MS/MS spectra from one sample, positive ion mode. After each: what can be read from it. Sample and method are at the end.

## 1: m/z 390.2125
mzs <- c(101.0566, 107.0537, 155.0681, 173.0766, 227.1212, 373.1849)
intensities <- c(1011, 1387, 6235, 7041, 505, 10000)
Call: Best ion formula, uncertain: C18H32NO8+. Another ion of the same compound would help confirm this. Much of the strong signal is not assigned to this ion. Retention 4.7 min.

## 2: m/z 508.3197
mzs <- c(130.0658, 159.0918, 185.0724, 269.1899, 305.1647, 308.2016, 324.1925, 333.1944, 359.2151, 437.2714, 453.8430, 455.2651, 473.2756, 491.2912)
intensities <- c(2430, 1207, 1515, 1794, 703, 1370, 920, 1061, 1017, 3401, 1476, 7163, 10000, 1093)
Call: Best ion formula, uncertain: C30H42N3O4+. Another ion of the same compound would help confirm this. Retention 4.7 min.
Peak formulas, by exact mass: m/z 491.2912 C30H39N2O4+; m/z 473.2756 C30H37N2O3+; m/z 455.2651 C30H35N2O2+; m/z 437.2714 C28H37O4+; m/z 359.2151 C24H27N2O+; m/z 333.1944 C22H25N2O+; m/z 308.2016 C21H26NO+; m/z 305.1647 C20H21N2O+; m/z 269.1899 C19H25O+; m/z 185.0724 C11H9N2O+; m/z 159.0918 C10H11N2+; m/z 130.0658 C9H8N+

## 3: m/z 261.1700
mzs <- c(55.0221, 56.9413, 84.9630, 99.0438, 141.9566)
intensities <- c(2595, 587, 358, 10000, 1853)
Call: Tentatively 2-[2-(2-butoxyethoxy)ethoxy]ethyl prop-2-enoate, C=CC(=O)OCCOCCOCCOCCCC (C13H24O5, [M+H]+). Class: Carboxylic acids and derivatives. Retention 4.9 min.
Chance of each structure for C13H24O5 [M+H]+: 2-[2-(2-butoxyethoxy)ethoxy]ethyl prop-2-enoate, C=CC(=O)OCCOCCOCCOCCCC, p=0.64; none of these, p=0.36
Peak formulas, by exact mass: m/z 99.0438 C5H7O2+

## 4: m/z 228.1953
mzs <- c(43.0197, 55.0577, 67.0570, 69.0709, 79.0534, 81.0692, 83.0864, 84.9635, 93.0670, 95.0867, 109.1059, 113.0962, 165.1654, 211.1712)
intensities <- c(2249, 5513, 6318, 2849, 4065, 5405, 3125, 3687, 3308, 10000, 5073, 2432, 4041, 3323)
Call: By mass alone: 95.0867 C7H11+, 83.0864 C6H11+, 69.0709 C5H9+. Retention 4.8 min.

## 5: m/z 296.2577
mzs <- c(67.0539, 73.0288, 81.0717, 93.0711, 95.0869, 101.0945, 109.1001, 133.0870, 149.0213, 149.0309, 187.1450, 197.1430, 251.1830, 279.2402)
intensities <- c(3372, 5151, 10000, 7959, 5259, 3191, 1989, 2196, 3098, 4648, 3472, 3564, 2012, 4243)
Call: Best ion formula, uncertain: C18H34NO2+. Much of the strong signal is not assigned to this ion. Retention 5.0 min.

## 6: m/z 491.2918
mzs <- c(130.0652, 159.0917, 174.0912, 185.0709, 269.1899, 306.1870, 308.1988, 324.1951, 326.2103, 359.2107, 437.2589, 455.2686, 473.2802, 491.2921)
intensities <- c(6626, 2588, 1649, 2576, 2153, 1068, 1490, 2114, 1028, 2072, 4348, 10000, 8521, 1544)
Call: C30H39N2O4+; most likely C30H38N2O4 as [M+H]+. No structure assigned. Retention 4.7 min.
Peak formulas, by exact mass: m/z 491.2921 C30H39N2O4+ (precursor); m/z 473.2802 C30H37N2O3+; m/z 455.2686 C30H35N2O2+; m/z 437.2589 C30H33N2O+; m/z 359.2107 C24H27N2O+; m/z 326.2103 C21H28NO2+; m/z 324.1951 C21H26NO2+; m/z 308.1988 C21H26NO+; m/z 306.1870 C21H24NO+; m/z 269.1899 C19H25O+; m/z 185.0709 C11H9N2O+; m/z 174.0912 C11H12NO+; m/z 159.0917 C10H11N2+; m/z 130.0652 C9H8N+

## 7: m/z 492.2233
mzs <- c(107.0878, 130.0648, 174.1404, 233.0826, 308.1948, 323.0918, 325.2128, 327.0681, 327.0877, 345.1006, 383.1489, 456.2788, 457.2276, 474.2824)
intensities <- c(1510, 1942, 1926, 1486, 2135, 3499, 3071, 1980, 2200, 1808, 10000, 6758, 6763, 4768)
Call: Composition C25H34NO9+; not identified further. A better scan would help confirm this. Much of the strong signal is not assigned to this ion. Retention 4.8 min.

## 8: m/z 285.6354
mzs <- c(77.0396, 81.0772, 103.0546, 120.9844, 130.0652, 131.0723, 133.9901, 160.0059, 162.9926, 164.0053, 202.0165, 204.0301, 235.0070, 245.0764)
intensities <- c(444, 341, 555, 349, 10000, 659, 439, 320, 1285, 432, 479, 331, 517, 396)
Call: Unassigned. Retention 4.9 min.

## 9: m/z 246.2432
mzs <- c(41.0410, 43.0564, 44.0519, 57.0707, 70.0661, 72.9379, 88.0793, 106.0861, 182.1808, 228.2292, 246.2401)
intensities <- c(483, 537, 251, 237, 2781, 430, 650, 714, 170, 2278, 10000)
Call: Composition C14H32NO2+; not identified further. A better scan would help confirm this. Retention 4.9 min.

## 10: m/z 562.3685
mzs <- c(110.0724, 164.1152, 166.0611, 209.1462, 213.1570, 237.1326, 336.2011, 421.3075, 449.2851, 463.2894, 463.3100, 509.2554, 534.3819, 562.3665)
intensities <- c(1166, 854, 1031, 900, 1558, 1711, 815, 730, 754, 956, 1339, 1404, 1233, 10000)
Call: C28H48N7O5+; most likely C28H47N7O5 as [M+H]+. No structure assigned. Class: Carboxylic acids and derivatives. A better scan would help confirm this. Retention 4.8 min.
Peak formulas, by exact mass: m/z 562.3665 C28H48N7O5+ (precursor); m/z 463.2894 C24H39N4O5+; m/z 449.2851 C22H37N6O4+; m/z 166.0611 C7H8N3O2+

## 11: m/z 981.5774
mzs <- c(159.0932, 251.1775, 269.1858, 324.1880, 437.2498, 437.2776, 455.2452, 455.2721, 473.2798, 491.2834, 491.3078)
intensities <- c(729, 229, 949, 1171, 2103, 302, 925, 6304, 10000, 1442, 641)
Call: Best ion formula, uncertain: C60H77N4O8+. Another ion of the same compound would help confirm this. Retention 4.7 min.
Peak formulas, by exact mass: m/z 269.1858 C14H25N2O3+

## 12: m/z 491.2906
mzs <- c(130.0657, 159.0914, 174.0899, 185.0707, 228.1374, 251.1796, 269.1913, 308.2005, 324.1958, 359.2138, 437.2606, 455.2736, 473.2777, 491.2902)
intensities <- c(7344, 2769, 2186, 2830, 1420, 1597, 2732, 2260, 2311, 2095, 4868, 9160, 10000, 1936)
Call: C30H39N2O4+; most likely C30H38N2O4 as [M+H]+. No structure assigned. Retention 4.7 min.
Peak formulas, by exact mass: m/z 491.2902 C30H39N2O4+ (precursor); m/z 473.2777 C30H37N2O3+; m/z 455.2736 C30H35N2O2+; m/z 437.2606 C30H33N2O+; m/z 359.2138 C24H27N2O+; m/z 324.1958 C21H26NO2+; m/z 308.2005 C21H26NO+; m/z 269.1913 C19H25O+; m/z 251.1796 C19H23+; m/z 228.1374 C15H18NO+; m/z 185.0707 C11H9N2O+; m/z 174.0899 C11H12NO+; m/z 159.0914 C10H11N2+; m/z 130.0657 C9H8N+

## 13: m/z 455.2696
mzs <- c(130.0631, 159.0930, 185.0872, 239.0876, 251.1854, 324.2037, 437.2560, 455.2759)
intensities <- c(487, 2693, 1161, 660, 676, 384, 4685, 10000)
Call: Candidate ion formulas, none certain: C22H39N4O4S+ (score 0.22, explains 100%). Precursor loses H2O to 437.2560. Retention 4.7 min.

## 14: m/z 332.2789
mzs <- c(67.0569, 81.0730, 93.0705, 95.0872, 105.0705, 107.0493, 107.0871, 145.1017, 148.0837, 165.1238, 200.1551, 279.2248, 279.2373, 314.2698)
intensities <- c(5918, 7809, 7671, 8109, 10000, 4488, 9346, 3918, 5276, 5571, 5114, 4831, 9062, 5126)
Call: Best ion formula, uncertain: C18H38NO4+. A better scan would help confirm this. Retention 5.0 min.

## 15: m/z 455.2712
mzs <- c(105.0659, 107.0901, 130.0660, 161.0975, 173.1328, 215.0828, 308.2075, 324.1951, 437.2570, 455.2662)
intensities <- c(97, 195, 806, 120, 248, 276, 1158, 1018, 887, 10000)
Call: Candidate ion formulas, none certain: C21H40N2NaO7+ (score 0.09, explains 93%). Precursor loses H2O to 437.2570. By mass alone: 173.1328 C13H17+. Retention 4.9 min.

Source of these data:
Source given for the study: unidentified soil organisms
Acquired on: TripleTOF 5600
This injection: method: positive mode, TripleTOF 5600; material: soil
Project: Nitrogen deposition soil samples
